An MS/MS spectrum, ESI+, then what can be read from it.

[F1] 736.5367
BIG PEAKS, >20%:
74.0961 [C4H12N+]	736.5402 [precursor]
MID-SIZE PEAKS, 5-20%:
72.0807 [C4H10N+]	75.0992
ID: Tentative composition C51H71NNaO+. A better scan would help confirm this. Elutes at 22.7 min.

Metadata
Species: Burkholderia
Instrument: impact
Sample: time: 48 h; extract: ethyl acetate; medium: LB; genotype: hmgA variant; strain: Burkholderia cenocepacia J2315 hmgA variant
Data set: Burkholderia trimethoprim LB
Accession: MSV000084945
